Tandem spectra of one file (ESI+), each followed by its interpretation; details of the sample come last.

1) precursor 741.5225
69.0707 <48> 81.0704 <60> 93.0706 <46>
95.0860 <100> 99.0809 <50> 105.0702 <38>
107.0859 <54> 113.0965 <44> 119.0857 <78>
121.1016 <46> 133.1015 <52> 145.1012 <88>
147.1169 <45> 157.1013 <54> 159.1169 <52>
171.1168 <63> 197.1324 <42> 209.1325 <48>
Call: Low-mass fragments fit 133.1015 C10H13+, 121.1016 C9H13+, 119.0857 C9H11+, 113.0965 C7H13O+, 107.0859 C8H11+, 105.0702 C8H9+, 99.0809 C6H11O+, 95.0860 C7H11+, 93.0706 C7H9+, 81.0704 C6H9+, 69.0707 C5H9+. It comes off at 876 s.

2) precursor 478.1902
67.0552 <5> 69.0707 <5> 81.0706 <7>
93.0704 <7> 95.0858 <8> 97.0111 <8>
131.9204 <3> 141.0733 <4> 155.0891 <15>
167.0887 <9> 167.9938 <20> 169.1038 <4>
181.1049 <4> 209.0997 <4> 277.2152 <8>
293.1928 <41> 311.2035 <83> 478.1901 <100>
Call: Low-mass fragments fit 95.0858 C7H11+, 93.0704 C7H9+, 81.0706 C6H9+, 69.0707 C5H9+. It comes off at 878 s.

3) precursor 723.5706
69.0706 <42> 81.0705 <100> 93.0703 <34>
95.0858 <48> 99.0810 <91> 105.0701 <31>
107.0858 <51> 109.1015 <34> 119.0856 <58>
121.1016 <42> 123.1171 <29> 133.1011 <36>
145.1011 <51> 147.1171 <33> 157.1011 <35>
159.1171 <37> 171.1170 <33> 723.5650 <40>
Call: Low-mass fragments fit 159.1171 C12H15+, 147.1171 C11H15+, 123.1171 C9H15+, 121.1016 C9H13+, 119.0856 C9H11+, 109.1015 C8H13+, 107.0858 C8H11+, 105.0701 C8H9+, 99.0810 C6H11O+, 95.0858 C7H11+, 93.0703 C7H9+, 81.0705 C6H9+, 69.0706 C5H9+. It comes off at 881 s.

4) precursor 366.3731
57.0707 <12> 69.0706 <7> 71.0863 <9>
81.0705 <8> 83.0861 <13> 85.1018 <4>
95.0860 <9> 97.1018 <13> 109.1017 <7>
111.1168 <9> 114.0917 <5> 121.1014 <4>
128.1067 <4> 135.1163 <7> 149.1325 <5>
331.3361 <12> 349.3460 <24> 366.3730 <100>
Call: The ion is C24H48NO+. Class: Fatty Acyls. Estimated probability 1.00. It comes off at 885 s.
Annotated peaks: m/z 366.3730 C24H48NO+ (precursor) | m/z 149.1325 C11H17+ | m/z 128.1067 C7H14NO+ | m/z 121.1014 C9H13+ | m/z 114.0917 C6H12NO+ | m/z 111.1168 C8H15+ | m/z 109.1017 C8H13+ | m/z 97.1018 C7H13+ | m/z 95.0860 C7H11+ | m/z 85.1018 C6H13+ | m/z 83.0861 C6H11+ | m/z 81.0705 C6H9+ | m/z 71.0863 C5H11+ | m/z 69.0706 C5H9+ | m/z 57.0707 C4H9+

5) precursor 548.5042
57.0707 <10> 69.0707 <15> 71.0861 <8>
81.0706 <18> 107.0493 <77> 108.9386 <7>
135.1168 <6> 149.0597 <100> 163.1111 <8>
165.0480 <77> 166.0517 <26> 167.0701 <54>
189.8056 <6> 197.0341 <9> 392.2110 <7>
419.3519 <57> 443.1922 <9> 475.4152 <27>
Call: Tentatively Irganox 1076, CCCCCCCCCCCCCCCCCCOC(=O)CCc1cc(C(C)(C)C)c(O)c(C(C)(C)C)c1 or a related isomer (C35H62O3, [M+NH4]+). Class: Fatty Acyls. Estimated probability 0.69. It comes off at 893 s.
Annotated peaks: m/z 167.0701 C9H11O3+ | m/z 149.0597 C9H9O2+ | m/z 135.1168 C10H15+ | m/z 107.0493 C7H7O+ | m/z 81.0706 C6H9+ | m/z 71.0861 C5H11+ | m/z 69.0707 C5H9+ | m/z 57.0707 C4H9+
Structure candidates for C35H62O3 [M+NH4]+, most likely first: 0.69 Irganox 1076, CCCCCCCCCCCCCCCCCCOC(=O)CCc1cc(C(C)(C)C)c(O)c(C(C)(C)C)c1 | 0.05 octadecyl 3-(2,3-ditert-butyl-4-hydroxyphenyl)propanoate, CCCCCCCCCCCCCCCCCCOC(=O)CCc1ccc(O)c(C(C)(C)C)c1C(C)(C)C | 0.26 not listed

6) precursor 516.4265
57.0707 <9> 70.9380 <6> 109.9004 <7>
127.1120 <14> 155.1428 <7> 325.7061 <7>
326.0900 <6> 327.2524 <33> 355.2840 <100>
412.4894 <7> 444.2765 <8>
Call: Ion formula probably C29H58NO6+. This spectrum alone may not be enough to confirm it. It comes off at 895 s.

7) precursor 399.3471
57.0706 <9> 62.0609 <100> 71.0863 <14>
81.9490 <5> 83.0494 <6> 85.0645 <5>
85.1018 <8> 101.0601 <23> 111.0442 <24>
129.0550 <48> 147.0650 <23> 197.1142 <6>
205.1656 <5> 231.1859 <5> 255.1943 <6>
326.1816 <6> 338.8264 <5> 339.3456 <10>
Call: Ion formula probably C24H47O4+. Class: Fatty Acyls. Estimated probability 0.86. It comes off at 896 s.
Annotated peaks: m/z 147.0650 C6H11O4+ | m/z 129.0550 C6H9O3+ | m/z 111.0442 C6H7O2+ | m/z 101.0601 C5H9O2+ | m/z 85.1018 C6H13+ | m/z 85.0645 C5H9O+ | m/z 83.0494 C5H7O+ | m/z 71.0863 C5H11+ | m/z 57.0706 C4H9+
Structure candidates for C24H46O4 [M+H]+, most likely first: 0.05 bis(7-methyloctyl) hexanedioate, CC(C)CCCCCCOC(=O)CCCCC(=O)OCCCCCCC(C)C | 0.05 1-O-[(3R)-3-ethylheptyl] 6-O-(3-propylhexyl) hexanedioate, CCCCC(CC)CCOC(=O)CCCCC(=O)OCCC(CCC)CCC | 0.04 6-octadecoxy-6-oxohexanoic acid, CCCCCCCCCCCCCCCCCCOC(=O)CCCCC(=O)O | 0.04 bis(2-ethylheptyl) hexanedioate, CCCCCC(CC)COC(=O)CCCCC(=O)OCC(CC)CCCCC (in silico) | 0.03 Dilauroyl peroxide, CCCCCCCCCCCC(=O)OOC(=O)CCCCCCCCCCC | 0.79 not listed

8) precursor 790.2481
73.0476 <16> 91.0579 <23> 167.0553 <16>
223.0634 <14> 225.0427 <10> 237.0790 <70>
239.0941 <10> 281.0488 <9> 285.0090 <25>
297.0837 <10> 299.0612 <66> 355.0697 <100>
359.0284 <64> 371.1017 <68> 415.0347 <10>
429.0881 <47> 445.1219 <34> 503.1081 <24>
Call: Reads as siloxane background ion. Estimated probability 0.95. It comes off at 897 s.

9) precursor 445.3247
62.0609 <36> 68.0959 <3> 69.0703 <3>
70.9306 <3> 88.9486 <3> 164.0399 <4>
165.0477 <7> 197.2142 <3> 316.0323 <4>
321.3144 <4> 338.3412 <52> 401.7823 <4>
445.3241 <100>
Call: Low-mass fragments fit 69.0703 C5H9+, 62.0609 C2H8NO+. It comes off at 898 s.

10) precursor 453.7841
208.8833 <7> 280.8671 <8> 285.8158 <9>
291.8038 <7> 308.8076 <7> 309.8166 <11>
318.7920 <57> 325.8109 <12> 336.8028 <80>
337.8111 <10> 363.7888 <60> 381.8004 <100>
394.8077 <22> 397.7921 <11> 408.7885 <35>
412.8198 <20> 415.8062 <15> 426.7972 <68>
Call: Reads as inorganic or metal-containing ion. Estimated probability 0.80. It comes off at 899 s.

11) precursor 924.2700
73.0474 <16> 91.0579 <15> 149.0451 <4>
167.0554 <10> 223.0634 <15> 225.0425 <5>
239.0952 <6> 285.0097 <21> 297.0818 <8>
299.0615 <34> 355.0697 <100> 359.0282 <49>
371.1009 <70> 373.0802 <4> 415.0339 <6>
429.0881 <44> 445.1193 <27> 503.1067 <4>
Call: Reads as siloxane background ion. Estimated probability 0.95. It comes off at 902 s.

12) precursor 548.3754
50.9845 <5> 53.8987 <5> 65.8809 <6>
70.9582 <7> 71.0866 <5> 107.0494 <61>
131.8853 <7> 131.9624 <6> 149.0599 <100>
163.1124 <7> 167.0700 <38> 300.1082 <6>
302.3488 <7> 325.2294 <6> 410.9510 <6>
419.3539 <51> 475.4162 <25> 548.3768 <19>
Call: Low-mass fragments fit 163.1124 C11H15O+, 107.0494 C7H7O+. It comes off at 903 s.

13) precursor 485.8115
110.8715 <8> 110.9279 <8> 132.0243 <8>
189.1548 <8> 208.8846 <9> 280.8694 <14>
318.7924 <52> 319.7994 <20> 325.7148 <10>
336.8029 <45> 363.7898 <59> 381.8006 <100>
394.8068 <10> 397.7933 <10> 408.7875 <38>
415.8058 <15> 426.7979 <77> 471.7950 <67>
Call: Reads as inorganic or metal-containing ion. Estimated probability 0.80. It comes off at 906 s.

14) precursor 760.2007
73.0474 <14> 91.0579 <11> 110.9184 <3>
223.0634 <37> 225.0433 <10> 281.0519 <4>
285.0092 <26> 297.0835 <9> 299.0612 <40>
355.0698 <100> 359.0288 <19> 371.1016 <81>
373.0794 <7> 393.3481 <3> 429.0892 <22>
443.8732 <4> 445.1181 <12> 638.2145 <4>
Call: Reads as siloxane background ion. Estimated probability 0.95. It comes off at 907 s.

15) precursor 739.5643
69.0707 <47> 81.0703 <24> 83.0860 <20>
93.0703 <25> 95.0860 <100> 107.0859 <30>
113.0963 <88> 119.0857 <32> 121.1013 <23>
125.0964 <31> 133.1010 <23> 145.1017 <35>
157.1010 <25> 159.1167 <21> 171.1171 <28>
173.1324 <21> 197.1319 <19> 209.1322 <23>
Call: Low-mass fragments fit 171.1171 C13H15+, 145.1017 C11H13+, 125.0964 C8H13O+, 121.1013 C9H13+, 119.0857 C9H11+, 113.0963 C7H13O+, 107.0859 C8H11+, 95.0860 C7H11+, 93.0703 C7H9+, 83.0860 C6H11+, 81.0703 C6H9+, 69.0707 C5H9+. It comes off at 908 s.

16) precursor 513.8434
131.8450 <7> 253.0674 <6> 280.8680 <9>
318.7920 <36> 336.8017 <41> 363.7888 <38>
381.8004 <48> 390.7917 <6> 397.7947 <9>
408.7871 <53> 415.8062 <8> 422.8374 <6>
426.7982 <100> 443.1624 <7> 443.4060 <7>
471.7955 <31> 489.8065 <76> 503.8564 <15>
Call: Reads as inorganic or metal-containing ion. Estimated probability 0.80. It comes off at 919 s.

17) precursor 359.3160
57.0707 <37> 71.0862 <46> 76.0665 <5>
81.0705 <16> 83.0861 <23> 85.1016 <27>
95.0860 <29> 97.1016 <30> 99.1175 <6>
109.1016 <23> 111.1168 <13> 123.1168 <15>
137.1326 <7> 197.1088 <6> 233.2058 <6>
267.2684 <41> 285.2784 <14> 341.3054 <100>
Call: Likely the lipid MG 18:0 (C21H42O4, [M+H]+). Estimated probability 0.75. It comes off at 923 s.
Annotated peaks: m/z 137.1326 C10H17+ | m/z 123.1168 C9H15+ | m/z 111.1168 C8H15+ | m/z 109.1016 C8H13+ | m/z 99.1175 C7H15+ | m/z 97.1016 C7H13+ | m/z 95.0860 C7H11+ | m/z 85.1016 C6H13+ | m/z 83.0861 C6H11+ | m/z 81.0705 C6H9+ | m/z 71.0862 C5H11+ | m/z 57.0707 C4H9+

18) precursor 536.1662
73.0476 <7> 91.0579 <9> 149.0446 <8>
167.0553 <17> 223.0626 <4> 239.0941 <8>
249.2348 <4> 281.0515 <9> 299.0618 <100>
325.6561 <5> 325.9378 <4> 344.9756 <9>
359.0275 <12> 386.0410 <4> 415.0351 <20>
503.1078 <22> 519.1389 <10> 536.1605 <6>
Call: Reads as siloxane background ion. Estimated probability 0.95. It comes off at 923 s.

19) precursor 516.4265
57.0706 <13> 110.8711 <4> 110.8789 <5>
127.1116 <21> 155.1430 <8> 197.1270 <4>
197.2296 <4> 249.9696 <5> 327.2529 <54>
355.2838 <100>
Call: The ion is C29H58NO6+. A better scan would help confirm this. It comes off at 925 s.

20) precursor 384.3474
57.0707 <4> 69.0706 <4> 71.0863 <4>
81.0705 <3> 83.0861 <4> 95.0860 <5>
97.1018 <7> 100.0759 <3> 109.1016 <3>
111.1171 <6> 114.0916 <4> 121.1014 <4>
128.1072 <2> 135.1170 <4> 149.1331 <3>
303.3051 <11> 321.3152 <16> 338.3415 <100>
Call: The ion is C23H46NO3+. It comes off at 929 s.

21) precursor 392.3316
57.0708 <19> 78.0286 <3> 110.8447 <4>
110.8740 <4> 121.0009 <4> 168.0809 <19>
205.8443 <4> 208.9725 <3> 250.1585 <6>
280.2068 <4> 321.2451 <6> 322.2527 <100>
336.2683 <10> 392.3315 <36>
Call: Ion formula probably C28H42N+. It comes off at 930 s.

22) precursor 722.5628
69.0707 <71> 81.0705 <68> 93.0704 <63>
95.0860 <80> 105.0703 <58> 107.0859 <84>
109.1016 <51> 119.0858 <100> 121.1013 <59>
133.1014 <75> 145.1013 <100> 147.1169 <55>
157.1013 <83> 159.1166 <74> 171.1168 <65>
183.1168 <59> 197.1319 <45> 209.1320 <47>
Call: Low-mass fragments fit 133.1014 C10H13+, 121.1013 C9H13+, 119.0858 C9H11+, 109.1016 C8H13+, 107.0859 C8H11+, 105.0703 C8H9+, 95.0860 C7H11+, 93.0704 C7H9+, 81.0705 C6H9+, 69.0707 C5H9+. It comes off at 931 s.

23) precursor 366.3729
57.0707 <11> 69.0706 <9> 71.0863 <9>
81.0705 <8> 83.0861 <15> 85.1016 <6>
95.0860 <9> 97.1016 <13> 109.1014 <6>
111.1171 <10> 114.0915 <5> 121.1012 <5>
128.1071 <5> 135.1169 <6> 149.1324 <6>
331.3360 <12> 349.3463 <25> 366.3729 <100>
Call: The ion is C24H48NO+. Class: Fatty Acyls. Estimated probability 1.00. It comes off at 931 s.
Annotated peaks: m/z 366.3729 C24H48NO+ (precursor) | m/z 149.1324 C11H17+ | m/z 135.1169 C10H15+ | m/z 128.1071 C7H14NO+ | m/z 121.1012 C9H13+ | m/z 114.0915 C6H12NO+ | m/z 111.1171 C8H15+ | m/z 109.1014 C8H13+ | m/z 97.1016 C7H13+ | m/z 95.0860 C7H11+ | m/z 85.1016 C6H13+ | m/z 83.0861 C6H11+ | m/z 81.0705 C6H9+ | m/z 71.0863 C5H11+ | m/z 69.0706 C5H9+ | m/z 57.0707 C4H9+

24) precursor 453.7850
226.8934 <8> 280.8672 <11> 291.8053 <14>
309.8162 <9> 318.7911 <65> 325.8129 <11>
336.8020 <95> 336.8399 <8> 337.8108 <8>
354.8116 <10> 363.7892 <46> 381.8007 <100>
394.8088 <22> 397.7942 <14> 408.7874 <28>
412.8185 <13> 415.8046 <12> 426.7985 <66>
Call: Reads as inorganic or metal-containing ion. Estimated probability 0.80. It comes off at 937 s.

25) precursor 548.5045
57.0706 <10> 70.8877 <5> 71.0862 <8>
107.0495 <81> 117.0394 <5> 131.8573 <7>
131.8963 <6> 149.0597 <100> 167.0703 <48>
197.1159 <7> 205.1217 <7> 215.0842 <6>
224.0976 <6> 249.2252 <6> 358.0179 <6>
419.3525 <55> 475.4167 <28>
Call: [M+NH4]+ of C35H62O3; probably Irganox 1076, CCCCCCCCCCCCCCCCCCOC(=O)CCc1cc(C(C)(C)C)c(O)c(C(C)(C)C)c1 or a near isomer. Class: Fatty Acyls. Estimated probability 0.72. It comes off at 940 s.
Annotated peaks: m/z 475.4167 C31H55O3+ (loss of C4H11N) | m/z 167.0703 C9H11O3+ | m/z 149.0597 C9H9O2+ | m/z 107.0495 C7H7O+ | m/z 71.0862 C5H11+ | m/z 57.0706 C4H9+
Structure candidates for C35H62O3 [M+NH4]+, most likely first: 0.72 Irganox 1076, CCCCCCCCCCCCCCCCCCOC(=O)CCc1cc(C(C)(C)C)c(O)c(C(C)(C)C)c1 | 0.05 octadecyl 3-(2,3-ditert-butyl-4-hydroxyphenyl)propanoate, CCCCCCCCCCCCCCCCCCOC(=O)CCc1ccc(O)c(C(C)(C)C)c1C(C)(C)C | 0.23 not listed

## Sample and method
Species: Natronolimnobius innermongolicus
Mass spectrometer: Q Exactive
Sample metadata: material: archaeal cells, intact polar lipids; strain: JCM 12255
Study: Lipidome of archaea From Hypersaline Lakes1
Keywords: hypersaline lakes, lipids, archaea, sulfur-respiring haloarchaea
